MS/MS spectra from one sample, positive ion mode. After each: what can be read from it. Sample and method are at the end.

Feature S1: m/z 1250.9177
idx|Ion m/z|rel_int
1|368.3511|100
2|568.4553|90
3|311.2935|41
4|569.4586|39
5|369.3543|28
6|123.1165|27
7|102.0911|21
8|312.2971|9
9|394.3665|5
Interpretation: By mass alone: 123.1165 C9H15+, 102.0911 C5H12NO+. Formula: undetermined. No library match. Observed at 8.1 min.

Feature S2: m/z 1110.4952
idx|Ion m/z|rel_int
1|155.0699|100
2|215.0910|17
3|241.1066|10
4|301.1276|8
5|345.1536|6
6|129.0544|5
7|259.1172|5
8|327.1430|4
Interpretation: Likely formula C50H76O26 ([M+NH4]+, ion C50H80NO26+). Another ion of the same compound would help confirm this. Estimated probability 0.76. Observed at 7.0 min.
Fragment ions: 129.0544 C6H9O3+; 155.0699 C8H11O3+; 215.0910 C10H15O5+; 241.1066 C12H17O5+; 259.1172 C12H19O6+; 301.1276 C14H21O7+; 327.1430 C16H23O7+; 345.1536 C16H25O8+

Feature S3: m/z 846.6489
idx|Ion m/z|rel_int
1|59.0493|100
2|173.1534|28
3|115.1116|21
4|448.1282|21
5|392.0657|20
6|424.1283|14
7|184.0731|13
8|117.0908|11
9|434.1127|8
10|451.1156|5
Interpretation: By mass alone: 173.1534 C10H21O2+, 117.0908 C6H13O2+, 115.1116 C7H15O+, 59.0493 C3H7O+. Formula: undetermined. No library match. Observed at 8.4 min.

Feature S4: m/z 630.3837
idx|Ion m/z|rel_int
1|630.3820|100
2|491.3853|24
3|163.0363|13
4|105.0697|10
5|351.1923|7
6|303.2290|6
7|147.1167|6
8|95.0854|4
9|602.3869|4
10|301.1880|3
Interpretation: Likely formula C31H53N5O7 ([M+Na]+, ion C31H53N5NaO7+). This scan alone may not settle the call. Estimated probability 0.85. Observed at 10.1 min.
Fragment ions: 95.0854 C7H11+; 105.0697 C8H9+; 147.1167 C11H15+; 163.0363 C7H8NaO3+; 301.1880 C16H26N2NaO2+; 303.2290 C18H32NaO2+; 491.3853 C29H51N2O4+; 602.3869 C30H53N5NaO6+; 630.3820 C31H53N5NaO7+ (precursor)
Candidates for C31H53N5O7 [M+Na]+, with the chance of each: CCC(C)C1NC(=O)C2CCCN2C(=O)C(C(C)CC)OC(=O)CCNC(=O)C(C)N(C)C(=O)C(C(C)CC)N(C)C1=O (0.09); CCC(C)C1N=C(O)C2CCCN2C(=O)C(CC(C)C)OC(=O)CCN=C(O)C(C)N(C)C(=O)C(C(C)CC)N(C)C1=O (0.07); CCCC1OC(=O)CCNC(=O)C(C)N(C)C(=O)C(C(C)CC)N(C)C(=O)C(C(C)CC)NC(=O)C2C(C)CCN2C1=O (in silico) (0.03); not listed (0.81)

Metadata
MS platform: Q Exactive
Sample: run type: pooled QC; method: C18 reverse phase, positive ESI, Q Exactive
Study: Chemical and Genetic Fungal Diversity
Keywords: LCMS, ALTERNARIA
